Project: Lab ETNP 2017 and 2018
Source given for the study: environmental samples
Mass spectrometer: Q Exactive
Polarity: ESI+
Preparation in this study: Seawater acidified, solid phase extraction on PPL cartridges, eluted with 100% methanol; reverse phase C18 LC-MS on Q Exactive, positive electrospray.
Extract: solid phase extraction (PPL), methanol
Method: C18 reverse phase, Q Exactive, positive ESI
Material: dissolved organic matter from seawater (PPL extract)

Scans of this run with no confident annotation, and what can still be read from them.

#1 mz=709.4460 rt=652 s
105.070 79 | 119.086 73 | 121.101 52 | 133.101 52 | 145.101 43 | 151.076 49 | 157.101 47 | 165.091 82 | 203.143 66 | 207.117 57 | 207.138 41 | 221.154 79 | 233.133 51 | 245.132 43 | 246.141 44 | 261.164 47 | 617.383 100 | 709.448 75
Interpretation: Ranked ion formulas (unconfirmed): C46H61O6+ (score 0.68, explains 100%). If right, neutral C46H60O6, [M+H]+. Under C46H61O6+: fragments: 617.383 C39H53O6+, 261.164 C20H21+, 245.132 C19H17+, 233.133 C18H17+, 221.154 C14H21O2+, 207.138 C13H19O2+, 207.117 C16H15+, 203.143 C14H19O+, 165.091 C10H13O2+, 157.101 C12H13+, 151.076 C9H11O2+, 145.101 C11H13+, 133.101 C10H13+, 121.101 C9H13+, 119.086 C9H11+, 105.070 C8H9+.

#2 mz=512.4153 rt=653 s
85.101 18 C6H13+ | 87.044 4 C4H7O2+ | 89.060 100 C4H9O2+ | 117.091 6 C6H13O2+ | 133.086 52 C6H13O3+ | 177.112 15 C8H17O4+ | 257.248 6 C16H33O2+ | 327.202 7 C14H31O8+ | 495.389 10 C26H55O8+ (loss of NH3)
Interpretation: [M+NH4]+ of C26H54O8; probably Dodecylheptaglycol, CCCCCCCCCCCCOCCOCCOCCOCCOCCOCCOCCO or a near isomer. Confidence 0.70.
Structure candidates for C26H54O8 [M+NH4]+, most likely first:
  Dodecylheptaglycol, CCCCCCCCCCCCOCCOCCOCCOCCOCCOCCOCCO (70%)
  none of these (30%)

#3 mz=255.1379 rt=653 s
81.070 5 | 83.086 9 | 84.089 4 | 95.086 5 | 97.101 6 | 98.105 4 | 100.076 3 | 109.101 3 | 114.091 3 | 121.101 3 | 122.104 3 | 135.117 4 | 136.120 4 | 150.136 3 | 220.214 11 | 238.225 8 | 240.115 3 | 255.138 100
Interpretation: Composition C17H19O2+; not identified further. This scan alone may not settle the call.

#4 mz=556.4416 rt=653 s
85.101 17 C6H13+ | 87.044 5 C4H7O2+ | 89.060 100 C4H9O2+ | 97.101 5 C7H13+ | 117.091 7 C6H13O2+ | 133.086 57 C6H13O3+ | 177.112 18 C8H17O4+ | 257.247 6 C16H33O2+ | 301.273 4 C18H37O3+ | 371.228 5 C16H35O9+ | 539.415 9 C28H59O9+ (loss of NH3)
Interpretation: Tentatively Octaethylene glycol monododecyl ether, CCCCCCCCCCCCOCCOCCOCCOCCOCCOCCOCCOCCO or a related isomer (C28H58O9, [M+NH4]+). Class: Organooxygen compounds. Confidence 0.58.
Structure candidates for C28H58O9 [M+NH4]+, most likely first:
  Octaethylene glycol monododecyl ether, CCCCCCCCCCCCOCCOCCOCCOCCOCCOCCOCCOCCO (58%)
  none of these (42%)

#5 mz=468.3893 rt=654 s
85.101 17 C6H13+ | 89.060 100 | 133.086 47 | 177.112 14 | 257.248 7 C16H33O2+ | 283.175 11 C12H27O7+ | 451.363 17 C24H51O7+ (loss of NH3)
Interpretation: C24H54NO7+; most likely C24H50O7 as [M+NH4]+. No structure assigned. Class: Organooxygen compounds. Confidence 0.82.
Structure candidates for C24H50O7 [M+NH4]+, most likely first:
  Hexaethylene glycol monododecyl ether, CCCCCCCCCCCCOCCOCCOCCOCCOCCOCCO (38%)
  CCCCCCCCCCC(C)OCCOCCOCCOCCOCCOCCO (in silico) (5%)
  none of these (57%)

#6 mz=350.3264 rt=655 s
85.101 48 C6H13+ | 89.060 78 | 99.117 4 C7H15+ | 107.070 6 C4H11O3+ | 133.086 24 | 151.097 100 C6H15O4+ | 333.301 27 C19H41O4+ (loss of NH3)
Interpretation: Tentatively 2-[2-(2-tridecoxyethoxy)ethoxy]ethanol, CCCCCCCCCCCCCOCCOCCOCCO or a related isomer (C19H40O4, [M+NH4]+). Class: Organooxygen compounds. Confidence 0.57.
Structure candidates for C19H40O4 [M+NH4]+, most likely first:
  2-[2-(2-tridecoxyethoxy)ethoxy]ethanol, CCCCCCCCCCCCCOCCOCCOCCO (57%)
  none of these (43%)

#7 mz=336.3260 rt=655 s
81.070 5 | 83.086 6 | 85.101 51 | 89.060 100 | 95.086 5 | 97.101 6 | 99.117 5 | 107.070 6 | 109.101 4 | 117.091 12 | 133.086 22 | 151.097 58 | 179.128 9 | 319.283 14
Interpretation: Ion formula probably C22H42NO+. This scan alone may not settle the call. Some main peaks are unassigned, so the spectrum may be mixed.

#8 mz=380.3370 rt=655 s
85.101 17 C6H13+ | 89.060 100 | 107.070 7 C4H11O3+ | 133.086 40 | 151.097 6 C6H15O4+ | 177.112 10 | 195.123 33 C8H19O5+ | 363.311 34 C20H43O5+ (loss of NH3)
Interpretation: [M+NH4]+ of C20H42O5; probably 3,6,9,12-Tetraoxatetracosan-1-ol, CCCCCCCCCCCCOCCOCCOCCOCCO or a near isomer. Class: Organooxygen compounds. Confidence 0.83.
Structure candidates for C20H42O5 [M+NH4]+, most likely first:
  3,6,9,12-Tetraoxatetracosan-1-ol, CCCCCCCCCCCCOCCOCCOCCOCCO (83%)
  2-[2-[2-[2-(3-methylundecoxy)ethoxy]ethoxy]ethoxy]ethanol, CCCCCCCCC(C)CCOCCOCCOCCOCCO (6%)
  none of these (11%)

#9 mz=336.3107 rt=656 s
81.070 12 C6H9+ | 83.086 9 C6H11+ | 85.101 19 C6H13+ | 89.060 100 | 95.086 13 C7H11+ | 97.101 8 C7H13+ | 107.070 7 C4H11O3+ | 109.101 8 C8H13+ | 111.117 4 C8H15+ | 121.101 4 C9H13+ | 123.117 4 C9H15+ | 133.086 28 | 151.097 65 C6H15O4+ | 301.289 5 | 319.283 19
Interpretation: [M+NH4]+ of C18H38O4; probably Triethylene Glycol Monododecyl Ether, CCCCCCCCCCCCOCCOCCOCCO or a near isomer. Confidence 0.70.
Structure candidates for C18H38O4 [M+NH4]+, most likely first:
  Triethylene Glycol Monododecyl Ether, CCCCCCCCCCCCOCCOCCOCCO (70%)
  2-[2-[2-(10-methylundecoxy)ethoxy]ethoxy]ethanol, CC(C)CCCCCCCCCOCCOCCOCCO (6%)
  2-[2-[2-(3-methylundecoxy)ethoxy]ethoxy]ethanol, CCCCCCCCC(C)CCOCCOCCOCCO (5%)
  2-[2-[2-(9-methylundecoxy)ethoxy]ethoxy]ethanol, CCC(C)CCCCCCCCOCCOCCOCCO (4%)
  2-[2-[2-(5-methylundecoxy)ethoxy]ethoxy]ethanol, CCCCCCC(C)CCCCOCCOCCOCCO (3%)
  none of these (12%)

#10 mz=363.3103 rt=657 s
85.101 17 C6H13+ | 89.060 100 | 95.049 5 C6H7O+ | 107.070 7 C4H11O3+ | 133.086 38 | 151.097 7 C6H15O4+ | 153.070 5 | 177.112 6 | 195.123 15 C8H19O5+ | 233.037 5 | 251.047 86
Interpretation: Tentatively 3,6,9,12-Tetraoxatetracosan-1-ol, CCCCCCCCCCCCOCCOCCOCCOCCO or a related isomer (C20H42O5, [M+H]+). Confidence 0.68.
Structure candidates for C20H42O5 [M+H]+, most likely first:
  3,6,9,12-Tetraoxatetracosan-1-ol, CCCCCCCCCCCCOCCOCCOCCOCCO (68%)
  2-[2-[2-[2-(3-methylundecoxy)ethoxy]ethoxy]ethoxy]ethanol, CCCCCCCCC(C)CCOCCOCCOCCOCCO (4%)
  none of these (28%)

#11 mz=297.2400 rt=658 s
81.070 8 C6H9+ | 83.086 6 C6H11+ | 93.070 4 C7H9+ | 95.086 14 C7H11+ | 97.101 6 C7H13+ | 107.085 4 C8H11+ | 109.101 12 C8H13+ | 111.117 4 C8H15+ | 121.101 8 C9H13+ | 123.117 7 C9H15+ | 135.117 3 C10H15+ | 137.133 3 C10H17+ | 149.096 8 | 149.133 3 C11H17+ | 256.263 9 | 279.234 3 | 280.235 3 | 297.241 100 C16H34NaO3+ precursor
Interpretation: Tentatively 2-(2-dodecoxyethoxy)ethanol, CCCCCCCCCCCCOCCOCCO or a related isomer (C16H34O3, [M+Na]+). Another ion of the same compound would help confirm this. Confidence 0.52.

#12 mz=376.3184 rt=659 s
89.050 4 | 89.060 5 | 95.086 14 C7H11+ | 97.065 11 C6H9O+ | 97.101 10 C7H13+ | 107.086 6 C8H11+ | 109.101 10 C8H13+ | 113.060 8 C6H9O2+ | 123.080 7 C8H11O+ | 125.095 6 C8H13O+ | 280.263 10 C18H34NO+ (loss of C4H9NaO) | 312.289 8 C19H38NO2+ (loss of C3H5Na) | 376.320 100 C22H43NNaO2+ precursor
Interpretation: Ion formula probably C22H43NNaO2+. Another ion of the same compound would help confirm this. Confidence 0.63.

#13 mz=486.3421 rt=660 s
81.070 8 C6H9+ | 85.101 8 C6H13+ | 89.060 8 | 95.086 6 C7H11+ | 97.101 6 C7H13+ | 107.085 7 C8H11+ | 109.101 7 C8H13+ | 117.055 100 C5H9O3+ | 121.065 21 C8H9O+ | 123.080 6 C8H11O+ | 147.080 7 C10H11O+ | 161.081 8 C7H13O4+ | 165.091 18 C10H13O2+ | 209.117 8 C12H17O3+ | 247.206 10 C17H27O+ | 291.232 11 C19H31O2+ | 315.182 6 | 486.345 14 C26H48NO7+ precursor
Interpretation: Tentatively CCCCCCCCCc1ccc(OCCOCCOCCOCCOCC(=O)OC)cc1 or a related isomer (C26H44O7, [M+NH4]+). Confidence 0.51.

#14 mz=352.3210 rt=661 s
81.070 100 C6H9+ | 83.086 19 C6H11+ | 93.070 10 C7H9+ | 95.086 100 C7H11+ | 97.101 16 C7H13+ | 107.086 9 C8H11+ | 109.101 64 C8H13+ | 121.101 15 C9H13+ | 123.117 42 C9H15+ | 133.101 9 C10H13+ | 135.117 11 C10H15+ | 137.132 20 C10H17+ | 141.127 13 C9H17O+ | 151.148 7 C11H19+ | 161.133 12 C12H17+ | 317.284 16 C22H37O+ (loss of H2O + NH3) | 335.295 91 C22H39O2+ (loss of NH3) | 352.322 21 C22H42NO2+ precursor
Interpretation: A weak lead: FA 22:3, C22H38O2, [M+NH4]+. Confidence 0.55.

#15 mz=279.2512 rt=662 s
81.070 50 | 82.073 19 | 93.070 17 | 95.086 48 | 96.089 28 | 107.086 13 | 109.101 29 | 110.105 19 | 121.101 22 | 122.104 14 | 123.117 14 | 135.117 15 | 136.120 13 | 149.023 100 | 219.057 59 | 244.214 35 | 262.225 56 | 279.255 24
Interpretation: Composition C18H32NO+; not identified further. What was isolated is the M+1 isotope of that ion.

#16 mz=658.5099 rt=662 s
83.086 5 C6H11+ | 89.060 100 C4H9O2+ | 95.086 9 C7H11+ | 107.071 5 C4H11O3+ | 109.102 7 C8H13+ | 123.117 6 C9H15+ | 133.086 51 C6H13O3+ | 144.926 5 | 177.113 16 C8H17O4+ | 240.898 6 | 641.324 8
Interpretation: C33H72NO11+; most likely C33H68O11 as [M+NH4]+. No structure assigned. Class: Organooxygen compounds. Confidence 0.75.
Structure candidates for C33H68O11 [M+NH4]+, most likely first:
  C13-Alcohol-10-ethoxylate, CCCCCCCCCCCCCOCCOCCOCCOCCOCCOCCOCCOCCOCCOCCO (22%)
  CCCCCCCCCCCC(C)OCCOCCOCCOCCOCCOCCOCCOCCOCCOCCO (20%)
  CC(C)CCCCCCCCCCOCCOCCOCCOCCOCCOCCOCCOCCOCCOCCO (5%)
  none of these (53%)

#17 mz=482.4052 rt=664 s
85.101 8 C6H13+ | 89.060 100 | 133.086 64 | 177.112 19 | 283.175 52 C12H27O7+
Interpretation: C25H56NO7+; most likely C25H52O7 as [M+NH4]+. No structure assigned. Confidence 0.89.
Structure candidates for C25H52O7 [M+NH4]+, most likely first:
  CCCCCCCCCCCCCOCCOCCOCCOCCOCCOCCO (27%)
  CCCCCCCCCCCC(C)OCCOCCOCCOCCOCCOCCO (in silico) (8%)
  none of these (65%)

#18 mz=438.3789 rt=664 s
85.101 9 C6H13+ | 89.060 100 | 133.086 69 | 151.097 6 C6H15O4+ | 177.112 11 | 195.123 6 C8H19O5+ | 239.149 67 C10H23O6+
Interpretation: C23H52NO6+; most likely C23H48O6 as [M+NH4]+. No structure assigned. Class: Organooxygen compounds. Confidence 0.89.
Structure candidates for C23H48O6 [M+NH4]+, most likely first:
  2-[2-[2-[2-(2-tridecoxyethoxy)ethoxy]ethoxy]ethoxy]ethanol, CCCCCCCCCCCCCOCCOCCOCCOCCOCCO (20%)
  CCCCCCCCCCCC(C)OCCOCCOCCOCCOCCO (in silico) (11%)
  none of these (69%)

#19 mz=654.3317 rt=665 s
83.049 11 C5H7O+ | 85.076 5 | 121.101 8 C9H13+ | 147.117 20 C11H15+ | 159.118 7 C12H15+ | 182.097 6 C13H12N+ | 337.023 44 C11H15O8P2+ | 393.087 25 C15H23O8P2+ | 421.157 6 | 469.118 12 C21H27O8P2+ | 525.182 42 | 581.244 100 C29H43O8P2+ (loss of C4H11N) | 637.305 93 C33H51O8P2+ (loss of NH3) | 637.405 10
Interpretation: [M+NH4]+ of C33H50O8P2; best candidate, uncertain: CC(C)(C)c1ccc(OP2(=O)OCC3(CO2)COP(=O)(Oc2ccc(C(C)(C)C)cc2C(C)(C)C)OC3)c(C(C)(C)C)c1. Class: Organic phosphoric acids and derivatives. Confidence 0.66.
Structure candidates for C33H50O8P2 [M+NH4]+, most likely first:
  CC(C)(C)c1ccc(OP2(=O)OCC3(CO2)COP(=O)(Oc2ccc(C(C)(C)C)cc2C(C)(C)C)OC3)c(C(C)(C)C)c1 (66%)
  none of these (34%)

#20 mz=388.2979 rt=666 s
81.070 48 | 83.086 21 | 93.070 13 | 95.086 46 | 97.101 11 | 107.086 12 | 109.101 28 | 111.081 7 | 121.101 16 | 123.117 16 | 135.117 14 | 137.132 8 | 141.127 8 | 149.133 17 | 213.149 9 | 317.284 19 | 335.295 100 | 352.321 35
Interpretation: Precursor loses HCl to 352.321. Fragments with one fitting formula: 149.133 C11H17+, 141.127 C9H17O+, 137.132 C10H17+, 135.117 C10H15+, 123.117 C9H15+, 121.101 C9H13+, 111.081 C7H11O+, 109.101 C8H13+, 107.086 C8H11+, 97.101 C7H13+, 95.086 C7H11+, 93.070 C7H9+, 83.086 C6H11+, 81.070 C6H9+.

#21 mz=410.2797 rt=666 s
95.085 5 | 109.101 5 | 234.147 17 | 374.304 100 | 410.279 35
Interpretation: Precursor loses HCl to 374.304. Fragments with one fitting formula: 95.085 C7H11+.

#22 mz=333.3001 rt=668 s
83.086 7 C6H11+ | 85.101 100 C6H13+ | 89.060 19 | 97.101 6 C7H13+ | 99.117 7 C7H15+ | 117.091 22 C6H13O2+ | 141.164 5 C10H21+ | 151.097 6 C6H15O4+
Interpretation: Tentatively 2-[2-(2-tridecoxyethoxy)ethoxy]ethanol, CCCCCCCCCCCCCOCCOCCOCCO or a related isomer (C19H40O4, [M+H]+). Confidence 0.51.
Structure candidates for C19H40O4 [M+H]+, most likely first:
  1-[1-(1-decoxypropan-2-yloxy)propan-2-yloxy]propan-2-ol, CCCCCCCCCCOCC(C)OCC(C)OCC(C)O (26%)
  2-[2-(2-tridecoxyethoxy)ethoxy]ethanol, CCCCCCCCCCCCCOCCOCCOCCO (11%)
  CC(CO)OCC(C)OCC(C)OC(C)(C)C(C)CC(C)(C)C (3%)
  none of these (60%)

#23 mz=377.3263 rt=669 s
85.101 19 C6H13+ | 89.060 100 | 95.086 4 C7H11+ | 107.070 11 C4H11O3+ | 133.086 32 | 151.097 7 C6H15O4+ | 177.113 8 | 195.123 22 C8H19O5+ | 377.323 6 C21H45O5+ precursor
Interpretation: Tentatively 2-[2-[2-(2-tridecoxyethoxy)ethoxy]ethoxy]ethanol, CCCCCCCCCCCCCOCCOCCOCCOCCO or a related isomer (C21H44O5, [M+H]+). Class: Organooxygen compounds. Confidence 0.62.
Structure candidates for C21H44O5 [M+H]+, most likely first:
  2-[2-[2-(2-tridecoxyethoxy)ethoxy]ethoxy]ethanol, CCCCCCCCCCCCCOCCOCCOCCOCCO (62%)
  none of these (38%)

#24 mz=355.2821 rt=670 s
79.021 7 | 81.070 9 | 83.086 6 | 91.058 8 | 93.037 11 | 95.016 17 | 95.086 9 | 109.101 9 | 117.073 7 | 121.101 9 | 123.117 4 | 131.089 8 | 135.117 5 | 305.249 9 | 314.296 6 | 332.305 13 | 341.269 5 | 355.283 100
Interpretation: Composition C19H40NaO4+; not identified further. Another ion of the same compound would help confirm this.

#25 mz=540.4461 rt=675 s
89.060 100 | 133.086 76 | 177.112 17 | 239.149 5 C10H23O6+ | 283.175 5 C12H27O7+ | 327.201 36 C14H31O8+
Interpretation: Tentatively CCCCCCCCCCCCCCOCCOCCOCCOCCOCCOCCOCCO or a related isomer (C28H58O8, [M+NH4]+). Class: Organooxygen compounds. Confidence 0.61.
Structure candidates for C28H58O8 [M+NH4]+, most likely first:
  CCCCCCCCCCCCCCOCCOCCOCCOCCOCCOCCOCCO (61%)
  none of these (39%)
